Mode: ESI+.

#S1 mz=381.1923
strong (>30%): 381.1925 [C21H25N4O3+ precursor]
medium (5-30%): 363.1792 335.1872 [C20H23N4O+ (loss of CH2O2)] 266.1283 256.1444 [C15H18N3O+] 239.1177 [C15H15N2O+] 213.1024 [C13H13N2O+] 213.0689 201.1017 199.0537 197.0741 188.0941 [C11H12N2O+•] 186.0574 185.0740 183.1129 [C9H15N2O2+] 171.0584 153.1024 [C8H13N2O+] 151.0863 [C8H11N2O+] 120.0802 [C8H10N+] 74.0972 [C4H12N+] 70.0659 [C4H8N+] 57.0707 [C4H9+]
weak (<5%): 267.1122 215.1191 [C13H15N2O+] 181.0972 [C9H13N2O2+] 169.0965 129.0113 110.0718 [C5H8N3+]
Annotation: C21H25N4O3+; most likely C21H24N4O3 as [M+H]+. No structure assigned. Eluted at 2.4 min.

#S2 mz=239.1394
strong (>30%): 150.1278 [C10H16N+ (loss of C2H3NO3)] 110.0604 [C6H8NO+]
medium (5-30%): 221.0706 211.1440 [C11H19N2O2+ (loss of CO)] 211.0892 165.1387 [C10H17N2+ (loss of C2H2O3)] 122.0967 [C8H12N+] 118.0654 [C8H8N+] 94.0292 [C5H4NO+] 84.0814 [C5H10N+] 82.0657 [C5H8N+]
weak (<5%): 221.1642 197.1071 194.1168 193.1320 183.0943 180.1010 168.0800 165.1018 148.1121 138.1275 135.1037 130.0859 116.0494 95.0493 91.0545 86.0967 67.0546
Annotation: Tentative composition C12H19N2O3+. Eluted at 2.5 min.

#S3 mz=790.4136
strong (>30%): 383.2290 229.1548 [C11H21N2O3+] 70.0658 [C4H8N+]
medium (5-30%): 790.4071 [C41H56N7O9+ precursor] 286.1754 [C11H22N6O3+•] 261.1242 [C14H17N2O3+] 245.1291 [C14H17N2O2+] 233.1292 [C13H17N2O2+] 217.1335 [C13H17N2O+] 155.0817 [C7H11N2O2+] 136.0757 [C8H10NO+] 127.0864 [C6H11N2O+] 120.0808 [C8H10N+]
weak (<5%): 530.2961 516.4846 505.2409 499.0725 408.1918 270.1445 252.1348 229.1305 [C9H17N4O3+] 183.1484 132.0552 127.8694 109.1331 98.0608 74.0967
Annotation: [M+H]+ of C41H55N7O9; a weak lead is CCC(C)C(NC(=O)C1CCCN1C(=O)CNC(=O)C1CCCN1C(=O)C(Cc1ccccc1)NC(=O)C1CCCN1C(=O)C(N)Cc1ccc(O)cc1)C(=O)O or something close to it. Eluted at 2.5 min.
Ranked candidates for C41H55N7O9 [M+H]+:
- CCC(C)C(NC(=O)C1CCCN1C(=O)CNC(=O)C1CCCN1C(=O)C(Cc1ccccc1)NC(=O)C1CCCN1C(=O)C(N)Cc1ccc(O)cc1)C(=O)O (70%)
- CC(C)CC(NC(=O)C1CCCN1C(=O)CNC(=O)C1CCCN1C(=O)C(Cc1ccccc1)NC(=O)C1CCCN1C(=O)C(N)Cc1ccc(O)cc1)C(=O)O (in silico) (3%)
- other (27%)

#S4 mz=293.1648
strong (>30%): 293.1654 [C19H21N2O+ precursor] 173.1074 [C11H13N2+] 146.0238 121.0650 [C8H9O+]
medium (5-30%): 265.0976 248.1475 220.1122 [C16H14N+ (loss of C3H7NO)] 135.0916 [C8H11N2+] 93.0702 [C7H9+] 91.0546 [C7H7+]
weak (<5%): 266.0921 265.1317 248.1743 220.0899 163.0869 145.1004 138.0915 133.0895 120.0811 103.0549 95.0611 86.0971 81.1037 74.0968 51.0391
Annotation: Tentative composition C19H21N2O+. Eluted at 2.3 min.

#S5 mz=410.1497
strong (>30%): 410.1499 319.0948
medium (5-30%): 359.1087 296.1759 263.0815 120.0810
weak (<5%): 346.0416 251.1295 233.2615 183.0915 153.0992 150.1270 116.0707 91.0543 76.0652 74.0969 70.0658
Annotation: Fragments with one fitting formula: 120.0810 C8H10N+, 116.0707 C5H10NO2+, 74.0969 C4H12N+, 70.0658 C4H8N+. Commonly read as 120.0810 (phenylalanine immonium), though other structures fit. No formula scored well. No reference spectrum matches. Eluted at 2.6 min.

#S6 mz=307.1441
strong (>30%): 290.1174 [C19H16NO2+ (loss of NH3)] 244.1120 [C18H14N+ (loss of CH5NO2)]
medium (5-30%): 272.1068 [C19H14NO+ (loss of H2O + NH3)] 261.0770 234.1277 [C17H16N+ (loss of C2H3NO2)] 230.0964 [C17H12N+ (loss of C2H7NO2)] 188.0706 [C11H10NO2+] 180.0404 146.0601 [C9H8NO+] 144.0808 [C10H10N+] 130.0653 [C9H8N+ indolylmethyl (quinolinium)]
weak (<5%): 307.1430 [C19H19N2O2+ precursor] 248.1075 246.1274 244.0907 243.1039 232.1124 231.1044 220.1120 219.1041 208.0351 168.0806 164.0456 156.0809 132.0809 129.0701 91.0547 61.0265
Annotation: Likely O=C(O)C1Cc2c([nH]c3ccccc23)C(Cc2ccccc2)N1 (C19H18N2O2, [M+H]+). Eluted at 2.5 min.
Ranked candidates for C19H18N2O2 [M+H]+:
- O=C(O)C1Cc2c([nH]c3ccccc23)C(Cc2ccccc2)N1 (70%)
- other (30%)

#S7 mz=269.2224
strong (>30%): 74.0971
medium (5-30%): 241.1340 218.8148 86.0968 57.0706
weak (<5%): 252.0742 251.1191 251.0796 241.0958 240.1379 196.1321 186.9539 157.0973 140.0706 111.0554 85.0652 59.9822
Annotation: Ranked ion formulas (unconfirmed): C15H29N2O2+ (score 0.53, explains 47%). Assuming C15H29N2O2+: main product ions: 86.0968 C5H12N+, 74.0971 C4H12N+, 57.0706 C4H9+. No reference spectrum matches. Eluted at 2.5 min.

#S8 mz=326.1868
strong (>30%): 181.1336 [C10H17N2O+]
medium (5-30%): 326.1888 [C19H24N3O2+ precursor] 284.1391 [C16H18N3O2+ (loss of C3H6)] 130.0652 [C9H8N+]
weak (<5%): 321.1419 308.1412 298.1936 281.1659 215.1173 213.1231 209.1293 199.0865 191.0809 181.0961 170.0596 167.1180 158.0601 153.1389 146.0606 135.0919 124.1124 123.0919 86.0970 85.0767 74.0970 72.0814 70.0658 60.9150
Annotation: C19H24N3O2+; most likely C19H23N3O2 as [M+H]+. No structure assigned. Eluted at 2.4 min.

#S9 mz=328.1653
strong (>30%): 214.0864 [C13H12NO2+]
medium (5-30%): 186.0919 [C12H12NO+] 147.0442 [C9H7O2+] 121.0651 [C8H9O+] 70.0658 [C4H8N+]
weak (<5%): 311.1380 305.1644 303.3206 300.1478 287.1545 283.1438 [C17H19N2O2+ (loss of CH3NO)] 220.1408 220.1169 214.1108 212.0696 196.0756 182.1363 181.1337 168.0818 163.0872 130.0648 120.0810 120.0443 115.0868 [C5H11N2O+] 113.0712 94.0291 86.0968 74.0970
Annotation: Tentative composition C18H22N3O3+. This scan alone may not settle the call. Eluted at 2.4 min.

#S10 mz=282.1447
strong (>30%): 187.1078 [C8H15N2O3+ (loss of C5H5NO)] 141.1024 [C7H13N2O+] 86.0606 [C4H8NO+]
medium (5-30%): 197.0918 [C9H13N2O3+ (loss of C4H7NO)] 169.0974 [C8H13N2O2+] 85.0400 [C3H5N2O+] 58.0659 [C3H8N+]
weak (<5%): 265.1180 264.1125 237.1602 236.1180 222.1028 219.1122 199.1230 185.0700 165.0653 163.0500 152.0701 151.0862 151.0504 144.0444 139.0861 112.0757 98.0966 98.0602 84.0810 72.0811 69.0704
Annotation: C13H20N3O4+; most likely C13H19N3O4 as [M+H]+. No structure assigned. Eluted at 2.4 min.
Ranked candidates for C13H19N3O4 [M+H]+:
- CC(C)CC1NC(=O)N(CC(=O)N2CCCC2=O)C1=O (in silico) (16%)
- other (84%)

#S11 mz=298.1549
strong (>30%): 298.1567 [C17H20N3O2+ precursor] 157.0763 [C10H9N2+] 130.0653 [C9H8N+]
medium (5-30%): 280.1434 270.1597 262.1334 185.0716 [C11H9N2O+] 184.0881 [C11H10N3+] 183.0784 167.1182 [C9H15N2O+] 160.0756 [C10H10NO+] 159.0919 [C10H11N2+] 158.0601 [C10H8NO+] 153.1024 [C8H13N2O+] 139.0868 [C7H11N2O+] 88.1125 [C5H14N+] 86.0969 [C5H12N+] 70.0657 [C4H8N+]
weak (<5%): 280.1116 253.1349 [C16H17N2O+ (loss of CH3NO)] 199.0876 [C12H11N2O+ (loss of C5H9NO)] 165.1028 [C9H13N2O+] 144.0806 [C10H10N+] 141.1027 [C7H13N2O+] 136.0757 [C8H10NO+] 132.0814 [C9H10N+] 131.0692 116.0889
Annotation: C17H20N3O2+; most likely C17H19N3O2 as [M+H]+. No structure assigned. Eluted at 2.4 min.
Ranked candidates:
- CC(C)Cc1nc(O)c(Cc2c[nH]c3ccccc23)[nH]c1=O as [M+H]+ (22%)
- CC(C)CC1NC(=O)C2CC3(O)c4ccccc4NC3N2C1=O as [M+H-H2O]+ (6%)
- other (72%)

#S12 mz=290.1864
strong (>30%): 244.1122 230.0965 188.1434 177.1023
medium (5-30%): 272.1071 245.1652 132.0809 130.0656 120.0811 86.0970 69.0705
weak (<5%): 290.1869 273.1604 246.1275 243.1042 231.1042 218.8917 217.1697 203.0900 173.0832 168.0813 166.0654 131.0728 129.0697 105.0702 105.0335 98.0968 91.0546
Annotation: Composition C16H24N3O2+; not identified further. Another ion of the same compound would help confirm this. Much of the strong signal is not assigned to this ion. Eluted at 2.4 min.

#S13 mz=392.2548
strong (>30%): 233.1651 [C14H21N2O+] 120.0811 [C8H10N+] 86.0970 [C5H12N+]
medium (5-30%): 74.0972 [C4H12N+]
weak (<5%): 261.1605 249.1795 245.1877 199.1811
Annotation: [M+H]+ of C21H33N3O4; a weak lead is Phe-Leu-Leu, CC(C)CC(NC(=O)C(CC(C)C)NC(=O)C(N)Cc1ccccc1)C(=O)O or something close to it. Likely class: Polypeptides. Eluted at 2.5 min.

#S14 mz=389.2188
strong (>30%): 209.1285 [C11H17N2O2+]
medium (5-30%): 181.1329 130.0651 [C9H8N+] 74.0971 [C4H12N+] 70.0656 [C4H8N+]
weak (<5%): 371.1518 274.2199 207.1503 188.1428 182.0373 57.0707
Annotation: Tentative composition C20H29N4O4+. Eluted at 2.5 min.
Ranked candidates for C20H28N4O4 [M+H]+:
- Ilomastat, CNC(=O)C(Cc1c[nH]c2ccccc12)NC(=O)C(CC(=O)NO)CC(C)C (30%)
- other (70%)

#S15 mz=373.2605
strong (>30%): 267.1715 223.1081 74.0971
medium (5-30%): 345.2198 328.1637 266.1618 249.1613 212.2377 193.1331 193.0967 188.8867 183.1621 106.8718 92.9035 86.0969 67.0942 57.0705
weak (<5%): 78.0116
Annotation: Fragments with one fitting formula: 86.0969 C5H12N+, 74.0971 C4H12N+. No formula scored well. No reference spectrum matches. Eluted at 2.4 min.

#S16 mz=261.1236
strong (>30%): 120.0809 [C8H10N+]
medium (5-30%): 233.1648 216.1383 188.1434 114.0916 [C6H12NO+] 86.0970 [C5H12N+]
weak (<5%): 261.1238 [C14H17N2O3+ precursor] 170.1051 148.0758 136.0757 [C8H10NO+] 132.0808 114.0428 113.0350 107.0495 105.0702 [C8H9+] 98.0605 91.0547 72.0450 [C3H6NO+] 70.0658 [C4H8N+]
Annotation: [M+H]+ of C14H16N2O3; a weak lead is cyclo(tyrosyl-prolyl), O=C1NC(Cc2ccc(O)cc2)C(=O)N2CCCC12 or something close to it. Likely class: Carboxylic acids and derivatives. Eluted at 2.6 min.
Ranked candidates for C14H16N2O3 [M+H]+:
- cyclo(tyrosyl-prolyl), O=C1NC(Cc2ccc(O)cc2)C(=O)N2CCCC12 (67%)
- cyclo(-L-Phe-D-6-Hyp), O=C1C(Cc2ccccc2)N=C(O)C2(O)CCCN12 (17%)
- cyclo(Phe-4-Hyp), O=C1C(Cc2ccccc2)N=C(O)C2CC(O)CN12 (5%)
- O=C1NC2CCCN(C2=O)C1Cc1ccc(O)cc1 (4%)
- 3S-hydroxylcyclo(S-Pro-S-Phe), O=C1NC(Cc2ccccc2)C(=O)N2C(O)CCC12 (4%)
- other (3%)

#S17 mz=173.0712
strong (>30%): 173.0701 [C10H9N2O+ precursor] 128.0497 [C9H6N+ (loss of CH3NO)]
medium (5-30%): 149.9405 131.9299 93.0578 [C6H7N+•] 90.9039
weak (<5%): 167.9515 156.0441 [C10H6NO+ (loss of NH3)] 155.0698 150.0144 146.0599 [C9H8NO+ (loss of HCN)] 145.0755 141.0822 125.0473 122.0193 118.0656 117.0701 111.0443 110.0607 108.9142 108.0446 101.0607 92.0497 83.0497 74.0970
Annotation: Tentative composition C10H9N2O+. Another ion of the same compound would help confirm this. Eluted at 2.3 min.

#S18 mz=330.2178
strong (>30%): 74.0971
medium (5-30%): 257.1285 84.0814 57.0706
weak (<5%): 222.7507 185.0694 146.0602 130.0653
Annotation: Ranked ion formulas (unconfirmed): C19H28N3O2+ (score 0.90, explains 79%). The first would be C19H27N3O2 as [M+H]+. Assuming C19H28N3O2+: main product ions: 257.1285 C15H17N2O2+, 84.0814 C5H10N+, 74.0971 C4H12N+, 57.0706 C4H9+. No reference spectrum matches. Eluted at 2.5 min.

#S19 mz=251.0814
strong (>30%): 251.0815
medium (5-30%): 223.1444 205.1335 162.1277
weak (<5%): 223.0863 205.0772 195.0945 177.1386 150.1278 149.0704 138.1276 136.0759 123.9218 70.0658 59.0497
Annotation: Fragments with one fitting formula: 59.0497 C3H7O+. No formula scored well. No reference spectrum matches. Eluted at 2.5 min.

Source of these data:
Organism or sample type: Bacillus subtilis
Study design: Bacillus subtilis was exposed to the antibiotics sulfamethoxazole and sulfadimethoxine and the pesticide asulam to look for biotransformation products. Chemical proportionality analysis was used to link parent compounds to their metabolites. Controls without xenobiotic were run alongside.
Sample metadata: treatment: asulam
Data set: ChemProp2-Xenobiotic Metabolism
Keywords: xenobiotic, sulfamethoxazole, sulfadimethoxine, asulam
